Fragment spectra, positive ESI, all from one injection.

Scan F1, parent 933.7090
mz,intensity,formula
67.0542,227,C5H7+
69.0699,130,C5H9+
71.0854,80,C5H11+
79.0542,68,C6H7+
81.0697,332,C6H9+
83.0853,148,C6H11+
91.0540,57,C7H7+
93.0697,121,C7H9+
95.0853,335,C7H11+
97.1009,87,C7H13+
105.0697,54,C8H9+
107.0853,92,C8H11+
109.1010,200,C8H13+
119.0853,65,C9H11+
121.1008,137,C9H13+
123.1166,81,C9H15+
133.1008,75,C10H13+
135.1165,108,C10H15+
147.1162,58,C11H15+
149.1324,50,C11H17+
263.2367,67,C18H31O+
313.2727,358,C19H37O3+
333.2026,125,C18H30NaO4+
335.2187,218,C18H32NaO4+
337.2726,296,C21H37O3+
339.2881,56,C21H39O3+
575.5010,184,
599.5006,61,
603.5316,93,
615.4958,97,
616.4982,48,
617.5088,98,C37H70NaO5+
651.4576,63,C39H64NaO6+
653.4718,233,C39H66NaO6+
654.4778,57,
933.7117,999,C57H98NaO8+ (precursor)
-> Ion formula probably C57H98NaO8+. Eluted at 10.1 min.

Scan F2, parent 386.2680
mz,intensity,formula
69.9545,29,
95.0853,60,C7H11+
109.1010,20,
119.0852,48,C9H11+
121.1007,25,
133.1012,18,
135.1165,36,
145.1008,21,
147.1164,44,C11H15+
170.1171,463,C9H16NO2+
171.1209,29,
173.1320,278,C13H17+
174.1355,18,
175.1477,102,C13H19+
182.1170,66,C10H16NO2+
187.1474,17,
189.1631,51,C14H21+
191.1790,133,C14H23+
196.0962,89,C10H14NO3+
196.1328,267,C11H18NO2+
197.1342,20,
199.1477,82,C15H19+
210.1483,20,
212.1279,26,
214.1068,999,
215.1101,54,
217.1587,30,
280.1897,18,
290.1739,20,
311.1876,53,
337.2148,21,
358.1897,19,
358.2723,38,
368.2572,559,C24H34NO2+ loss of H2O
369.2601,85,
386.2674,789,C24H36NO3+ (precursor)
-> C24H36NO3+; most likely C24H35NO3 as [M+H]+. No structure assigned. Eluted at 10.0 min.

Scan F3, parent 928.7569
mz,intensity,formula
67.0542,777,C5H7+
69.0698,331,C5H9+
71.0855,214,C5H11+
79.0541,243,C6H7+
81.0697,999,C6H9+
83.0854,270,C6H11+
91.0539,217,C7H7+
93.0697,441,C7H9+
95.0853,934,C7H11+
97.1010,208,C7H13+
99.0803,239,C6H11O+
105.0697,197,C8H9+
107.0854,322,C8H11+
109.1010,630,C8H13+
119.0852,189,C9H11+
121.1010,369,C9H13+
123.1165,265,C9H15+
133.1008,255,C10H13+
135.1165,191,C10H15+
139.1115,146,C9H15O+
147.1163,200,C11H15+
149.1321,191,C11H17+
161.1319,174,C12H17+
175.1476,142,C13H19+
275.2001,259,C18H27O2+
277.2158,266,C18H29O2+
293.2105,462,C18H29O3+
294.2138,156,
337.2733,195,C21H37O3+
491.3712,169,C30H51O5+
531.4033,185,C33H55O5+
599.5015,409,C39H67O4+
600.5062,142,
613.4803,416,C39H65O5+
629.4751,143,C39H65O6+
631.4884,160,
-> Ion formula probably C57H102NO8+. Eluted at 9.9 min.

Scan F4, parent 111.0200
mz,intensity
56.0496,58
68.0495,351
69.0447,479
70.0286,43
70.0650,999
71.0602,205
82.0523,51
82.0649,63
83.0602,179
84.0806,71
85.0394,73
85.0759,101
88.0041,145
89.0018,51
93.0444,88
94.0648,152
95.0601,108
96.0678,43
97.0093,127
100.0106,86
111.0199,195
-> No formula scored well. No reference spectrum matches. Eluted at 10.0 min.

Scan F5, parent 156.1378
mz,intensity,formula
55.0544,30,
56.0497,17,
58.0653,999,C3H8N+ loss of C6H10O
59.0605,16,
59.0687,27,
69.0447,91,
69.0699,53,C5H9+ loss of C4H9NO
70.0652,37,
72.0805,76,C4H10N+ loss of C5H8O
73.0760,47,
83.0488,82,C5H7O+ loss of C4H11N
83.0854,18,
85.0759,29,
86.0964,35,
97.0646,39,
97.0756,68,
98.0472,84,
98.0963,83,C6H12N+ loss of C3H6O
99.0913,18,
100.1118,30,
110.0710,262,
111.0917,56,
112.0868,52,
113.1073,33,
114.0663,19,
114.0911,314,C6H12NO+ loss of C3H6
114.1023,88,
115.0498,15,
115.0868,23,
115.0947,79,
116.1069,108,C6H14NO+ loss of C3H4
128.1069,45,C7H14NO+ loss of C2H4
138.1025,45,
139.0741,79,
139.1229,32,
156.1381,476,C9H18NO+ (precursor)
-> [M+H]+ of C9H17NO; best candidate, uncertain: Triacetonamine, CC1(C)CC(=O)CC(C)(C)N1. Eluted at 10.1 min.
Possible structures for C9H17NO [M+H]+ (probability): Triacetonamine, CC1(C)CC(=O)CC(C)(C)N1 0.58; something else 0.42

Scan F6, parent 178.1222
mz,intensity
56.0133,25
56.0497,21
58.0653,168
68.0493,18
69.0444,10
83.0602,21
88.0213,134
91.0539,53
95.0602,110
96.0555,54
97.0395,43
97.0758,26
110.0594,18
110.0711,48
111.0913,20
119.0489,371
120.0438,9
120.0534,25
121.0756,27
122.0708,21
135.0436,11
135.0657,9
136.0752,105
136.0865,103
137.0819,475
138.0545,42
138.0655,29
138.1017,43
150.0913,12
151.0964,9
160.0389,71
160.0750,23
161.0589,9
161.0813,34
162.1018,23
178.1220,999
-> C11H16NO+; most likely C11H16NO as [M]+. No structure assigned. Eluted at 10.0 min.

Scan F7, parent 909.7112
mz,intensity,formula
67.0542,121,C5H7+
69.0698,59,C5H9+
71.0854,77,C5H11+
79.0541,44,C6H7+
81.0697,168,C6H9+
83.0853,70,C6H11+
85.1010,56,C6H13+
93.0697,54,C7H9+
95.0853,169,C7H11+
97.1010,54,C7H13+
104.1068,34,
105.0694,36,C8H9+
109.1009,84,C8H13+
121.1008,73,C9H13+
123.1164,40,C9H15+
135.1166,50,C10H15+
147.1165,38,C11H15+
293.2099,51,C18H29O3+
305.9792,35,
333.2036,78,C18H30NaO4+
335.2183,223,C18H32NaO4+
408.1446,48,
410.1598,126,
428.1738,52,
482.2184,159,
499.2222,62,
500.2277,80,
523.2456,84,
577.5182,67,C37H69O4+
613.4775,51,C37H66NaO5+
617.5091,39,C37H70NaO5+
629.4732,120,C37H66NaO6+
653.4722,175,C39H66NaO6+
839.4437,99,
867.4787,40,
909.7121,999,C55H98NaO8+ (precursor)
-> Ion formula probably C55H98NaO8+. Eluted at 10.0 min.

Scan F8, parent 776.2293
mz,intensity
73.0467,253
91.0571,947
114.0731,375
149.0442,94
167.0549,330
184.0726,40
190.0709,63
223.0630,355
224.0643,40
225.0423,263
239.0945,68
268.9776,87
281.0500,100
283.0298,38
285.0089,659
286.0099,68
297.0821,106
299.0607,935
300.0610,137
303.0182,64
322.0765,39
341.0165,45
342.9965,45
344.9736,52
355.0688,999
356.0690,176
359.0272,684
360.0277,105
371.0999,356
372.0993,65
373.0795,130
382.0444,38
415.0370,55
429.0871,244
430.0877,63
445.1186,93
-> Reads as siloxane background ion. Eluted at 10.0 min.

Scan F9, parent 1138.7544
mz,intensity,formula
83.0489,154,C5H7O+
107.0489,297,C7H7O+
149.0593,194,C9H9O2+
159.0797,36,
163.1113,588,C11H15O+
164.1145,33,
203.1435,31,
205.1218,197,C13H17O2+
219.1738,999,C15H23O+
220.1771,65,
415.1738,142,C23H27O7+
471.2362,73,C27H35O7+
513.2480,26,
527.2983,45,
563.2255,843,
564.2286,117,
569.3103,24,
619.2873,493,
620.2900,86,
675.3493,460,C40H51O9+
676.3520,88,
711.2763,57,
729.2874,321,C41H45O12+
730.2903,65,
731.4124,499,C44H59O9+
732.4160,89,
767.3384,28,
785.3477,147,
786.3513,27,
787.4730,145,
788.4807,42,
823.4021,33,
841.4105,76,
843.5342,116,
844.5345,29,
897.4728,24,
-> Ion formula probably C69H104NO12+. Eluted at 10.1 min.
Possible structures for C69H100O12 [M+NH4]+ (probability): CC(C)(C)c1cc(CCC(=O)OC(OC(=O)CCc2cc(C(C)(C)C)c(O)c(C(C)(C)C)c2)(OC(=O)CCc2cc(C(C)(C)C)c(O)c(C(C)(C)C)c2)OC(=O)CCc2cc(C(C)(C)C)c(O)c(C(C)(C)C)c2)cc(C(C)(C)C)c1O 0.11; CC(C)(C)c1cc(CCC(=O)OCC(COC(=O)CCc2cc(C(C)(C)C)c(O)c(C(C)(C)C)c2)(COC(=O)CCc2cc(C(C)(C)C)c(O)c(C(C)(C)C)c2)COC(=O)CCc2cc(C(C)(C)C)c(O)c(C(C)(C)C)c2)ccc1O 0.09; something else 0.80

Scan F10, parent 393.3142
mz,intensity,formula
55.0544,23,
57.0700,73,C4H9+
69.0698,355,C5H9+
71.0855,26,
81.0697,30,
83.0853,89,C6H11+
95.0854,39,C7H11+
97.0647,23,
107.0851,22,
109.1010,71,C8H13+
121.1011,24,
123.1167,22,
125.1325,26,
143.0853,38,C11H11+
149.0231,52,
150.0267,24,
155.0851,20,
170.1172,27,
171.1161,22,
173.0961,45,C12H13O+
182.1172,231,
183.1159,21,
199.1114,34,C14H15O+
199.1480,24,
211.1477,38,C16H19+
213.1635,66,C16H21+
215.1425,29,
224.1548,22,
225.1631,47,C17H21+
227.1431,25,
241.1579,23,
253.1575,60,C18H21O+
267.1738,84,C19H23O+
268.1816,753,C19H24O+•
269.1866,121,
393.3142,999,C28H41O+ (precursor)
-> [M+H]+ of C28H40O; best candidate, uncertain: Ergosta-4,6,8(14),22-tetraen-3-one, CC(C)C(C)C=CC(C)C1CCC2=C3C=CC4=CC(=O)CCC4(C)C3CCC21C. Eluted at 9.9 min.
Possible structures for C28H40O [M+H]+ (probability): Ergosta-4,6,8(14),22-tetraen-3-one, CC(C)C(C)C=CC(C)C1CCC2=C3C=CC4=CC(=O)CCC4(C)C3CCC21C 0.66; something else 0.34

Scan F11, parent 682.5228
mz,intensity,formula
57.0701,52,C4H9+
60.0445,56,
67.0542,490,C5H7+
69.0699,95,C5H9+
81.0697,171,C6H9+
83.0854,130,C6H11+
93.0696,70,C7H9+
95.0853,155,C7H11+
97.1009,71,C7H13+
100.1118,130,
109.1010,999,C8H13+
111.1166,51,C8H15+
119.0852,97,C9H11+
121.1007,64,C9H13+
135.1164,89,C10H15+
137.0959,77,C9H13O+
155.1059,102,C9H15O2+
173.1168,388,C9H17O3+
200.1642,58,C11H22NO2+
210.1484,240,C12H20NO2+
228.1586,139,C12H22NO3+
265.2524,50,C18H33O+
383.2415,714,C21H35O6+
384.2451,100,
393.2644,49,
413.1581,65,
414.1634,64,
439.1477,61,
465.1266,98,
466.1324,221,
467.1359,273,
493.3874,942,C30H53O5+
494.3894,166,
610.2654,75,
611.2656,343,
639.2986,132,
-> Ion formula probably C39H72NO8+. Likely class: Glycerolipids. Eluted at 9.9 min.

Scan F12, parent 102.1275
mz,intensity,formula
56.0497,24,
57.0701,102,C4H9+ loss of C2H7N
58.0653,49,C3H8N+ loss of C3H8
59.0605,123,
60.0446,12,
60.0556,22,
60.0639,15,
72.0807,20,C4H10N+ loss of C2H6
74.0601,10,
74.0963,118,C4H12N+ loss of C2H4
84.0806,20,
85.0284,9,
85.0646,8,
102.1275,999,C6H16N+ (precursor)
-> The ion is C6H16N+. Likely class: Organonitrogen compounds. Eluted at 9.9 min.

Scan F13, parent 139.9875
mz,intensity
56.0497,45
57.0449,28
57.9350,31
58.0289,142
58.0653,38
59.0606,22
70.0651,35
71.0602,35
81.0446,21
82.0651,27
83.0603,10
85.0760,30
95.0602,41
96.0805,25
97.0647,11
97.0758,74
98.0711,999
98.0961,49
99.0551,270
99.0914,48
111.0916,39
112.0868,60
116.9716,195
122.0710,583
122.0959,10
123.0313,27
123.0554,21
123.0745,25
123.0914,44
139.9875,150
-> No formula scored well. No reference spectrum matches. Eluted at 10.1 min.

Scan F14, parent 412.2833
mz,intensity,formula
95.0853,42,C7H11+
97.0646,47,C6H9O+
107.0852,28,
109.1009,45,C8H13+
112.0391,22,
119.0853,45,C9H11+
121.1009,28,
126.0546,24,
140.0338,36,
143.0852,96,C11H11+
145.1009,23,
147.1163,23,
157.1006,24,
161.1321,36,
168.1013,24,
170.1171,172,C9H16NO2+
182.1171,702,C10H16NO2+
183.1204,47,
196.0963,102,C10H14NO3+
196.1329,77,C11H18NO2+
199.1475,29,
201.1633,47,C15H21+
213.1633,137,C16H21+
214.1068,999,
215.1103,73,
215.1788,22,
217.1945,74,C16H25+
224.1639,65,C13H22NO2+
225.1632,104,C17H21+
231.1738,91,C16H23O+
243.1737,41,C17H23O+
355.2123,26,
384.2890,70,C25H38NO2+ loss of CO
394.2727,217,C26H36NO2+ loss of H2O
395.2766,38,
412.2833,479,C26H38NO3+ (precursor)
-> The ion is C26H38NO3+. Likely class: Prenol lipids. Eluted at 9.9 min.

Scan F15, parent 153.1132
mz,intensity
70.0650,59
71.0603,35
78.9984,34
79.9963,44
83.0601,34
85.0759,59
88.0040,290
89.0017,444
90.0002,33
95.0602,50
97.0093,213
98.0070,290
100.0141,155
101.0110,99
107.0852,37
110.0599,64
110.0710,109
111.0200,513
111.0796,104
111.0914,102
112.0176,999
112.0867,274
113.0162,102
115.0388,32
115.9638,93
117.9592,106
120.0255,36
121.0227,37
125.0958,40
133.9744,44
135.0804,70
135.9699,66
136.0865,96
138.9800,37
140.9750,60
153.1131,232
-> The ion is C7H13N4+. This scan alone may not settle the call. Some main peaks are unassigned, so the spectrum may be mixed. Eluted at 10.0 min.

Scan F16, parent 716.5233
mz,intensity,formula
57.0700,118,C4H9+
67.0542,104,C5H7+
69.0698,35,
71.0854,138,C5H11+
81.0697,117,C6H9+
83.0854,99,C6H11+
85.1011,27,
95.0854,149,C7H11+
107.0851,32,
109.1010,93,C8H13+
123.1162,23,
175.0750,25,
177.0902,76,C11H13O2+
179.0699,21,
193.0857,87,C11H13O3+
195.1002,72,C11H15O3+
203.0699,27,
221.0803,427,C12H13O4+
223.0961,77,C12H15O4+
239.0909,130,C12H15O5+
249.0749,489,C13H13O5+
265.0712,54,
266.0747,21,
267.0857,704,
268.0890,21,
282.2786,184,C18H36NO+
285.0961,413,
306.2782,999,C20H36NO+
307.2810,123,
313.2734,203,C19H37O3+
337.2716,36,
341.1584,228,
397.2221,60,
453.2841,36,
575.4998,191,
576.5062,30,
-> C39H75NO8P+; most likely C39H74NO8P as [M+H]+. No structure assigned. Likely class: Glycerophospholipids. Eluted at 10.0 min.
Possible structures for C39H74NO8P [M+H]+ (probability): LNAPE 16:0/N-18:2, CCCCCC=CCC=CCCCCCCCC(=O)NCCOP(=O)(O)OCC(O)COC(=O)CCCCCCCCCCCCCCC 0.21; something else 0.79

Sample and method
Instrument: Q Exactive
Study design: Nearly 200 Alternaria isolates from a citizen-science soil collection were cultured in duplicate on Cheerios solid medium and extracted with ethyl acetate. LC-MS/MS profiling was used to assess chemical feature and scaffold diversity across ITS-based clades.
This injection: run type: standard; method: C18 reverse phase, positive ESI, Q Exactive; material: altertoxin II; extract: ethyl acetate
Data set: Chemical and Genetic Fungal Diversity
MassIVE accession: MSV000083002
